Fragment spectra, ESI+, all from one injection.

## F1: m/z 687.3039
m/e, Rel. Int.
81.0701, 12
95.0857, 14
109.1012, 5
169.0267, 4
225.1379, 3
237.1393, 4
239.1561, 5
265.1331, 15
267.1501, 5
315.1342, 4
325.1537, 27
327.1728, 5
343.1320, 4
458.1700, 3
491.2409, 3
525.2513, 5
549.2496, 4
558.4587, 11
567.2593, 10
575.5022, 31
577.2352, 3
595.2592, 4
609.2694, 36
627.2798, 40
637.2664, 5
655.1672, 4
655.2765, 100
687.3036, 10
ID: Likely formula C37H42N4O9 ([M+H]+, ion C37H43N4O9+). Class: Tetrapyrroles and derivatives. RT 5.3 min.
Fragment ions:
- 81.0701: C6H9+
- 95.0857: C7H11+
- 109.1012: C8H13+
- 237.1393: C16H17N2+
- 265.1331: C17H17N2O+
- 267.1501: C17H19N2O+
- 325.1537: C19H21N2O3+
- 609.2694: C35H37N4O6+ (loss of C2H6O3)
- 627.2798: C35H39N4O7+ (loss of C2H4O2)
- 637.2664: C36H37N4O7+ (loss of CH6O2)
- 655.2765: C36H39N4O8+ (loss of CH4O)
- 687.3036: C37H43N4O9+ precursor

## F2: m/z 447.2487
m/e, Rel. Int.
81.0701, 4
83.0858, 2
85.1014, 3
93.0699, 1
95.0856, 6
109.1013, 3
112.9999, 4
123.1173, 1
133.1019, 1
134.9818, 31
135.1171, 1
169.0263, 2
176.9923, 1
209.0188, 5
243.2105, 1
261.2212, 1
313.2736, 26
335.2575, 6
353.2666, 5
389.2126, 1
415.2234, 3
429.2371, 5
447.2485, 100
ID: Tentatively CCCCCCCCCCCCCCCC(=O)OCC(O)COP(=O)(O)OC or a related isomer (C20H41O7P, [M+Na]+). Class: Glycerophospholipids. RT 5.3 min.
Fragment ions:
- 81.0701: C6H9+
- 83.0858: C6H11+
- 85.1014: C6H13+
- 93.0699: C7H9+
- 95.0856: C7H11+
- 109.1013: C8H13+
- 134.9818: CH5NaO4P+
- 209.0188: C4H11NaO6P+
- 261.2212: C18H29O+
- 313.2736: C19H37O3+
- 353.2666: C19H38NaO4+ (loss of CH3O3P)
- 415.2234: C19H37NaO6P+ (loss of CH4O)
- 429.2371: C20H39NaO6P+ (loss of H2O)
- 447.2485: C20H41NaO7P+ precursor
Possible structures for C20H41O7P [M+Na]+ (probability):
- CCCCCCCCCCCCCCCC(=O)OCC(O)COP(=O)(O)OC (63%)
- CCCCCCCCCCCCCCCC(=O)OC(CO)COP(=O)(O)OC (in silico) (4%)
- none of these (33%)

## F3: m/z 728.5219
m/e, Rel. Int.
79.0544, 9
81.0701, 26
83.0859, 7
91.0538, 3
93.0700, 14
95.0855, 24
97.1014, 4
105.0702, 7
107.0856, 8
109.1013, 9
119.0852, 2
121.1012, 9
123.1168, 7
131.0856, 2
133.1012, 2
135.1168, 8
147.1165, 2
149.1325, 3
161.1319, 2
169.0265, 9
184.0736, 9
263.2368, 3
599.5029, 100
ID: Best ion formula, uncertain: C40H75NO8P+. Class: Glycerophospholipids. RT 5.3 min.
Fragment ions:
- 79.0544: C6H7+
- 81.0701: C6H9+
- 83.0859: C6H11+
- 93.0700: C7H9+
- 95.0855: C7H11+
- 105.0702: C8H9+
- 107.0856: C8H11+
- 109.1013: C8H13+
- 121.1012: C9H13+
- 123.1168: C9H15+
- 135.1168: C10H15+
- 169.0265: C4H10O5P+
- 184.0736: C5H15NO4P+
- 599.5029: C39H67O4+

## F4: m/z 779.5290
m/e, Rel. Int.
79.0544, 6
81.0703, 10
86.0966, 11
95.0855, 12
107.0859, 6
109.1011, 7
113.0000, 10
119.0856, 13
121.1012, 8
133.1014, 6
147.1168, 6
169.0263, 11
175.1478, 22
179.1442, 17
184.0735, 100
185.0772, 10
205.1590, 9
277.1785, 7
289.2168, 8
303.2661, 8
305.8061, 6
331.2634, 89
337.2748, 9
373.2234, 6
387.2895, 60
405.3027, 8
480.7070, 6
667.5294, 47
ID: Fragments with one fitting formula: 147.1168 C11H15+, 133.1014 C10H13+, 121.1012 C9H13+, 119.0856 C9H11+, 109.1011 C8H13+, 107.0859 C8H11+, 95.0855 C7H11+, 86.0966 C5H12N+, 81.0703 C6H9+, 79.0544 C6H7+. No formula scored well. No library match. RT 5.3 min.

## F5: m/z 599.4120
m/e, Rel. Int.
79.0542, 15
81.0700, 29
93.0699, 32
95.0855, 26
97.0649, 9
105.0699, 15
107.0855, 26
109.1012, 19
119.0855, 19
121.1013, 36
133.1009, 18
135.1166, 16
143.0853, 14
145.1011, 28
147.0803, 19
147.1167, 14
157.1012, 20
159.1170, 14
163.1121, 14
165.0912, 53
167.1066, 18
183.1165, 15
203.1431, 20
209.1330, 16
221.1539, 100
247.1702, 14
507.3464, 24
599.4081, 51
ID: Best ion formula, uncertain: C40H55O4+. RT 5.4 min.
Fragment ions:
- 79.0542: C6H7+
- 81.0700: C6H9+
- 93.0699: C7H9+
- 95.0855: C7H11+
- 97.0649: C6H9O+
- 105.0699: C8H9+
- 107.0855: C8H11+
- 109.1012: C8H13+
- 119.0855: C9H11+
- 121.1013: C9H13+
- 133.1009: C10H13+
- 135.1166: C10H15+
- 143.0853: C11H11+
- 145.1011: C11H13+
- 147.0803: C10H11O+
- 147.1167: C11H15+
- 157.1012: C12H13+
- 159.1170: C12H15+
- 163.1121: C11H15O+
- 165.0912: C10H13O2+
- 167.1066: C10H15O2+
- 183.1165: C14H15+
- 203.1431: C14H19O+
- 209.1330: C16H17+
- 221.1539: C14H21O2+
- 247.1702: C16H23O2+
- 507.3464: C33H47O4+ (loss of C7H8)
- 599.4081: C40H55O4+ precursor

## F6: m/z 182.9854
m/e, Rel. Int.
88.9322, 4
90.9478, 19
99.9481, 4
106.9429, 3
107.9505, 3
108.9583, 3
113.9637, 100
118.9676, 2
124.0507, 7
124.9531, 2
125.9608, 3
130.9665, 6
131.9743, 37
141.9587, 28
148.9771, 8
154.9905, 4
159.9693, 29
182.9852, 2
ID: Likely inorganic or metal-containing ion. RT 5.4 min.

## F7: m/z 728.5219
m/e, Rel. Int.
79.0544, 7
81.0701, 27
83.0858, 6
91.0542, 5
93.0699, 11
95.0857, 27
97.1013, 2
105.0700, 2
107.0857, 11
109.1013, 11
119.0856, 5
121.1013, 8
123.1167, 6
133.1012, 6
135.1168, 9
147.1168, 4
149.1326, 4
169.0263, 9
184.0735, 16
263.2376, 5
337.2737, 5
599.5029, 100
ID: Best ion formula, uncertain: C40H75NO8P+. Class: Glycerophospholipids. RT 5.4 min.
Fragment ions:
- 79.0544: C6H7+
- 81.0701: C6H9+
- 83.0858: C6H11+
- 91.0542: C7H7+
- 93.0699: C7H9+
- 95.0857: C7H11+
- 107.0857: C8H11+
- 109.1013: C8H13+
- 119.0856: C9H11+
- 121.1013: C9H13+
- 123.1167: C9H15+
- 133.1012: C10H13+
- 135.1168: C10H15+
- 149.1326: C11H17+
- 169.0263: C4H10O5P+
- 184.0735: C5H15NO4P+
- 263.2376: C18H31O+
- 337.2737: C21H37O3+
- 599.5029: C39H67O4+

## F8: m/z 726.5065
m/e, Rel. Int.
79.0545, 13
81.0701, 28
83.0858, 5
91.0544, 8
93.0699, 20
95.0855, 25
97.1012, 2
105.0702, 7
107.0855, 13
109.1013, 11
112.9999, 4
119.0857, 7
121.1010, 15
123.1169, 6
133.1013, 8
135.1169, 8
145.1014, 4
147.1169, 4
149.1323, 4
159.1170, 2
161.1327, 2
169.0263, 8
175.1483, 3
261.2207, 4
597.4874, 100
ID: Tentatively CCC=CCC=CCC=CCCCCCCCC(=O)OC(COC(=O)CCCCCCCC=CCC=CCCCCC)COP(=O)(O)OC or a related isomer (C40H69O8P, [M+NH4]+). Class: Glycerophospholipids. RT 5.5 min.
Fragment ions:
- 79.0545: C6H7+
- 81.0701: C6H9+
- 83.0858: C6H11+
- 91.0544: C7H7+
- 93.0699: C7H9+
- 95.0855: C7H11+
- 105.0702: C8H9+
- 107.0855: C8H11+
- 109.1013: C8H13+
- 112.9999: CH6O4P+
- 119.0857: C9H11+
- 121.1010: C9H13+
- 123.1169: C9H15+
- 133.1013: C10H13+
- 135.1169: C10H15+
- 147.1169: C11H15+
- 169.0263: C4H10O5P+
Possible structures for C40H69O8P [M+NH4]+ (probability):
- CCC=CCC=CCC=CCCCCCCCC(=O)OC(COC(=O)CCCCCCCC=CCC=CCCCCC)COP(=O)(O)OC (66%)
- CCC=CCC=CCC=CCCCCCCCCCC(=O)OC(COC(=O)CCCCCCCC=CCC=CCCC)COP(=O)(O)OC (4%)
- none of these (30%)

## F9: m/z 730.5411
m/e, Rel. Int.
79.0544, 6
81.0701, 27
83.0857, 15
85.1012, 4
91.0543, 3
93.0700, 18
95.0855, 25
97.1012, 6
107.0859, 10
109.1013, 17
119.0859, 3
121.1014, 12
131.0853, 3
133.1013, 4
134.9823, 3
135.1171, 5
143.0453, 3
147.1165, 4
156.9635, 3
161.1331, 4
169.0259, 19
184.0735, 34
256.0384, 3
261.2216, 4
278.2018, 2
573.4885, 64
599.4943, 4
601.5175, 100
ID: Likely formula C40H76NO8P ([M+H]+, ion C40H77NO8P+). Class: Glycerophospholipids. RT 5.5 min.
Fragment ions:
- 79.0544: C6H7+
- 81.0701: C6H9+
- 83.0857: C6H11+
- 93.0700: C7H9+
- 95.0855: C7H11+
- 97.1012: C7H13+
- 107.0859: C8H11+
- 109.1013: C8H13+
- 121.1014: C9H13+
- 133.1013: C10H13+
- 135.1171: C10H15+
- 161.1331: C12H17+
- 169.0259: C4H10O5P+
- 184.0735: C5H15NO4P+
- 573.4885: C37H65O4+
- 601.5175: C39H69O4+
Possible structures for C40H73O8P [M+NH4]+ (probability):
- CCC=CCC=CCC=CCCCCCCCC(=O)OC(COC(=O)CCCCCCCCCCCCCCCCC)COP(=O)(O)OC (19%)
- none of these (81%)

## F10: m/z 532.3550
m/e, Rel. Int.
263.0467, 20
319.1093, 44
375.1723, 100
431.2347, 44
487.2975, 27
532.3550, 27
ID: Best ion formula, uncertain: C31H48NO6+. What was isolated is the M+2 isotope of that ion. RT 5.5 min.

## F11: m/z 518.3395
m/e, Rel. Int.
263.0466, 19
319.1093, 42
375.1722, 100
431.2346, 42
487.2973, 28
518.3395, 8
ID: Precursor loses CH5N to 487.2973. Ranked ion formulas (unconfirmed): C30H49NO4P+ (100% of fragment height). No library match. RT 5.5 min.

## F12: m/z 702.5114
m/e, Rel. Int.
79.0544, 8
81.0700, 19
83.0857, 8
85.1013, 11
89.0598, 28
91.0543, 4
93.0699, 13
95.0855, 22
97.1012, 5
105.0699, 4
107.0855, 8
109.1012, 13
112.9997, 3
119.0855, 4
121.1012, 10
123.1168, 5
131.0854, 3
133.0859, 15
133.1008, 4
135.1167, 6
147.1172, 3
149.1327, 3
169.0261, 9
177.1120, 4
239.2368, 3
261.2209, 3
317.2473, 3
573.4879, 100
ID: Tentatively CCC=CCC=CCC=CCCCCCCCC(=O)OC(COC(=O)CCCCCCCCCCCCCCC)COP(=O)(O)OC or a related isomer (C38H69O8P, [M+NH4]+). Class: Glycerophospholipids. RT 5.5 min.
Fragment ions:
- 79.0544: C6H7+
- 81.0700: C6H9+
- 83.0857: C6H11+
- 85.1013: C6H13+
- 91.0543: C7H7+
- 93.0699: C7H9+
- 95.0855: C7H11+
- 97.1012: C7H13+
- 107.0855: C8H11+
- 109.1012: C8H13+
- 119.0855: C9H11+
- 121.1012: C9H13+
- 123.1168: C9H15+
- 133.1008: C10H13+
- 135.1167: C10H15+
- 169.0261: C4H10O5P+
- 573.4879: C37H65O4+
Possible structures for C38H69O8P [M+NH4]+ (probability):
- CCC=CCC=CCC=CCCCCCCCC(=O)OC(COC(=O)CCCCCCCCCCCCCCC)COP(=O)(O)OC (61%)
- CCC=CCC=CCC=CCCCCCCCC(=O)OCC(COP(=O)(O)OC)OC(=O)CCCCCCCCCCCCCCC (in silico) (4%)
- none of these (35%)

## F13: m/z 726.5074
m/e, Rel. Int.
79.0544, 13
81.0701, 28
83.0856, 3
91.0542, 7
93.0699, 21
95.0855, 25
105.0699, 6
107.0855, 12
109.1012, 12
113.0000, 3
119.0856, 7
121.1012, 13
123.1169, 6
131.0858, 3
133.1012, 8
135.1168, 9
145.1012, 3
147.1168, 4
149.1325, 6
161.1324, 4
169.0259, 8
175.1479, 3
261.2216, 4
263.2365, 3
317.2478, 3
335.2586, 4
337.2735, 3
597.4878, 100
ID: Tentatively CCC=CCC=CCC=CCCCCCCCC(=O)OC(COC(=O)CCCCCCCC=CCC=CCCCCC)COP(=O)(O)OC or a related isomer (C40H69O8P, [M+NH4]+). Class: Glycerophospholipids. RT 5.6 min.
Fragment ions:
- 79.0544: C6H7+
- 81.0701: C6H9+
- 91.0542: C7H7+
- 93.0699: C7H9+
- 95.0855: C7H11+
- 105.0699: C8H9+
- 107.0855: C8H11+
- 109.1012: C8H13+
- 119.0856: C9H11+
- 121.1012: C9H13+
- 123.1169: C9H15+
- 133.1012: C10H13+
- 135.1168: C10H15+
- 147.1168: C11H15+
- 149.1325: C11H17+
- 161.1324: C12H17+
- 169.0259: C4H10O5P+
- 261.2216: C18H29O+
Possible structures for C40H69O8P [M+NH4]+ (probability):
- CCC=CCC=CCC=CCCCCCCCC(=O)OC(COC(=O)CCCCCCCC=CCC=CCCCCC)COP(=O)(O)OC (66%)
- CCC=CCC=CCC=CCCCCCCCCCC(=O)OC(COC(=O)CCCCCCCC=CCC=CCCC)COP(=O)(O)OC (4%)
- none of these (30%)

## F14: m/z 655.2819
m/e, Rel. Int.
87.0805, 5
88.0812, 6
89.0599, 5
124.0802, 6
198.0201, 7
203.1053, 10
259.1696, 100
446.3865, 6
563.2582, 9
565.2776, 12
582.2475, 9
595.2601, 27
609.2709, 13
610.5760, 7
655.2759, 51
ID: Precursor loses C2H4O2 to 595.2601. Fragments with one fitting formula: 89.0599 C4H9O2+, 87.0805 C5H11O+. No formula scored well. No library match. RT 5.6 min.

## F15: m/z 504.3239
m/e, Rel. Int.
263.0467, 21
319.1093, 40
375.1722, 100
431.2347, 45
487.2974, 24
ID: Tentatively CC(C)(C)c1cc2c(c(C(C)(C)C)c1)OP(=O)(O)Oc1c(cc(C(C)(C)C)cc1C(C)(C)C)C2 (C29H43O4P, [M+NH4]+). RT 5.6 min.
Fragment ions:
- 263.0467: C13H12O4P+
- 319.1093: C17H20O4P+
- 375.1722: C21H28O4P+
- 431.2347: C25H36O4P+ (loss of C4H11N)
- 487.2974: C29H44O4P+ (loss of NH3)
Possible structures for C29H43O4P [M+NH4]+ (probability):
- CC(C)(C)c1cc2c(c(C(C)(C)C)c1)OP(=O)(O)Oc1c(cc(C(C)(C)C)cc1C(C)(C)C)C2 (63%)
- none of these (37%)

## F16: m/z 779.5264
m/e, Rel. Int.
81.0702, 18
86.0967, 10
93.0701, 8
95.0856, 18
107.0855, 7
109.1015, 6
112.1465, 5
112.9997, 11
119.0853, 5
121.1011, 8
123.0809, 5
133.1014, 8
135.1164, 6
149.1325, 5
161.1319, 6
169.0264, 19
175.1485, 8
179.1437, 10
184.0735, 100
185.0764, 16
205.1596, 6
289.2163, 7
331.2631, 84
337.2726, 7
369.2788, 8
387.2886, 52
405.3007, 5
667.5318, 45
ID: Fragments with one fitting formula: 149.1325 C11H17+, 135.1164 C10H15+, 133.1014 C10H13+, 123.0809 C8H11O+, 121.1011 C9H13+, 119.0853 C9H11+, 109.1015 C8H13+, 107.0855 C8H11+, 95.0856 C7H11+, 93.0701 C7H9+, 86.0967 C5H12N+, 81.0702 C6H9+. No formula scored well. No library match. RT 5.6 min.

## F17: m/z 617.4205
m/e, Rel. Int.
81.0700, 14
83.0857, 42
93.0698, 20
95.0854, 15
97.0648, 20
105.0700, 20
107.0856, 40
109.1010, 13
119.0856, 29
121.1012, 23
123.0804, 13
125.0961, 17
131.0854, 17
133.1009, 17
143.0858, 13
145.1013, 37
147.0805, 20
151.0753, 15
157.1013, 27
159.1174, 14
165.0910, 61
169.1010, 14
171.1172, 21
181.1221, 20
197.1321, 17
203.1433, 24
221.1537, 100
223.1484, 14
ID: Likely formula C40H56O5 ([M+H]+, ion C40H57O5+). Class: Prenol lipids. RT 5.6 min.
Fragment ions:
- 81.0700: C6H9+
- 83.0857: C6H11+
- 93.0698: C7H9+
- 95.0854: C7H11+
- 97.0648: C6H9O+
- 105.0700: C8H9+
- 107.0856: C8H11+
- 109.1010: C8H13+
- 119.0856: C9H11+
- 121.1012: C9H13+
- 123.0804: C8H11O+
- 125.0961: C8H13O+
- 131.0854: C10H11+
- 133.1009: C10H13+
- 143.0858: C11H11+
- 145.1013: C11H13+
- 147.0805: C10H11O+
- 151.0753: C9H11O2+
- 157.1013: C12H13+
- 159.1174: C12H15+
- 165.0910: C10H13O2+
- 169.1010: C13H13+
- 171.1172: C13H15+
- 181.1221: C11H17O2+
- 197.1321: C15H17+
- 203.1433: C14H19O+
- 221.1537: C14H21O2+
- 223.1484: C17H19+

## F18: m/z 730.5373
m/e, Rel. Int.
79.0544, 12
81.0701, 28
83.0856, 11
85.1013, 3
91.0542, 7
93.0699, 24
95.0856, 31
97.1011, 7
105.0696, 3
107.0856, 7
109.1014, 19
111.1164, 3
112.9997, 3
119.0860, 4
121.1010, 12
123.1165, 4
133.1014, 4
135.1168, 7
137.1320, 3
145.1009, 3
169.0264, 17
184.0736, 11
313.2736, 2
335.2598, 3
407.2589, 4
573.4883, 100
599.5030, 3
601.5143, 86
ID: Likely formula C40H73O8P ([M+NH4]+, ion C40H77NO8P+). Class: Glycerophospholipids. RT 5.6 min.
Fragment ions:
- 79.0544: C6H7+
- 81.0701: C6H9+
- 83.0856: C6H11+
- 91.0542: C7H7+
- 93.0699: C7H9+
- 95.0856: C7H11+
- 97.1011: C7H13+
- 107.0856: C8H11+
- 109.1014: C8H13+
- 121.1010: C9H13+
- 135.1168: C10H15+
- 169.0264: C4H10O5P+
- 184.0736: C5H15NO4P+
- 573.4883: C37H65O4+
Possible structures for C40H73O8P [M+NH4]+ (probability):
- CCC=CCC=CCC=CCCCCCCCCCC(=O)OC(COC(=O)CCCCCCCCCCCCCCC)COP(=O)(O)OC (10%)
- CCC=CCC=CCC=CCCCCCCCC(=O)OC(COC(=O)CCCCCCCCCCCCCCC)COP(=O)(O)OCCC (in silico) (5%)
- CCC=CCC=CCC=CCCCCCCCC(=O)OC(COC(=O)CCCCCCCCCCCCCCCCC)COP(=O)(O)OC (4%)
- none of these (81%)

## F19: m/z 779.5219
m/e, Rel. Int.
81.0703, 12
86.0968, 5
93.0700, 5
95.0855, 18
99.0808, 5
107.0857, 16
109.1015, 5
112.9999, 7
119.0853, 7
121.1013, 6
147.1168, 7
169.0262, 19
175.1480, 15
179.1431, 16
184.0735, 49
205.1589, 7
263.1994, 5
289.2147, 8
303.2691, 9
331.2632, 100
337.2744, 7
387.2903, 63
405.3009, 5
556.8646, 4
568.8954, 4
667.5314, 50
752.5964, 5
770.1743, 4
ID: Fragments with one fitting formula: 147.1168 C11H15+, 121.1013 C9H13+, 119.0853 C9H11+, 109.1015 C8H13+, 107.0857 C8H11+, 99.0808 C6H11O+, 95.0855 C7H11+, 86.0968 C5H12N+, 81.0703 C6H9+. No formula scored well. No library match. RT 5.7 min.

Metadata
Sample origin: Cucumis melo
MS platform: Q Exactive
Run details: treatment: uninoculated control; material: stem 2
Title: bacterized plants
Keywords: Bacterized plants
Repository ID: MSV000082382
